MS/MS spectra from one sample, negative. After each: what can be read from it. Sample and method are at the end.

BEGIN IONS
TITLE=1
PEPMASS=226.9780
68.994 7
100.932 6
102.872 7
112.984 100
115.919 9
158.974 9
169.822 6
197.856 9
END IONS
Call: Likely inorganic or metal-containing ion. A better scan would help confirm this. tR 3.3 min. CE 21.5.

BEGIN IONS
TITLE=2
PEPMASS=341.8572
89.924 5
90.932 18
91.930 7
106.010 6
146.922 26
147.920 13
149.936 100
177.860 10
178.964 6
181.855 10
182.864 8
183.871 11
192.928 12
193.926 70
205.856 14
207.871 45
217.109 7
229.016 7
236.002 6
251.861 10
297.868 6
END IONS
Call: Likely inorganic or metal-containing ion. tR 3.3 min. CE 21.5.

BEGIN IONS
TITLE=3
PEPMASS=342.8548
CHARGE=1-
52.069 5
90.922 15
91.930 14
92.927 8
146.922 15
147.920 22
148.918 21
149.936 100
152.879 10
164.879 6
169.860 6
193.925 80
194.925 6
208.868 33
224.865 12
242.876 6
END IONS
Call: Likely inorganic or metal-containing ion. tR 3.3 min. CE 21.5.

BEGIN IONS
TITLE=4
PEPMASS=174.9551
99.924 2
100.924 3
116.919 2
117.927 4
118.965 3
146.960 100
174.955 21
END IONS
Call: Likely inorganic or metal-containing ion. tR 3.3 min. CE 21.5.

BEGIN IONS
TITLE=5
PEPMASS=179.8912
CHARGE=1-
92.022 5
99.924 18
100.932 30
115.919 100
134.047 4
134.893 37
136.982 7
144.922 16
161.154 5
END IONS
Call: Likely inorganic or metal-containing ion. tR 3.3 min. CE 21.5.

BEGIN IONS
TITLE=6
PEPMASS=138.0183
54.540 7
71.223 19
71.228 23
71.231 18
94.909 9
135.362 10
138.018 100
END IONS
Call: Likely inorganic or metal-containing ion. A better scan would help confirm this. tR 3.3 min. CE 21.5.

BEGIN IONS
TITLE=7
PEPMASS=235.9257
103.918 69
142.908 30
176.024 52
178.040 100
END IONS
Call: Likely inorganic or metal-containing ion. A better scan would help confirm this. tR 3.3 min. CE 21.5.

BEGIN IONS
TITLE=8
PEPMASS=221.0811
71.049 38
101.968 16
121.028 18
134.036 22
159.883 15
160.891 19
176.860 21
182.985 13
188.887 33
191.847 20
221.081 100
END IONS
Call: Best ion formula, uncertain: C12H13O4-. The spectrum may be mixed. tR 3.3 min. CE 21.5.

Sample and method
Species: Solanum lycopersicum
Acquired on: Thermo Q Exactive Plus Orbitrap
Sample: extract: isopropanol/chloroform/methanol lipid extraction; method: C30 reversed phase, negative mode; material: roots; treatment: control (no waterlogging); strain: Moneymaker; chromatography: Reversed phase; Thermo Accucore C30 (150 x 2.1mm,2.6um)
Title: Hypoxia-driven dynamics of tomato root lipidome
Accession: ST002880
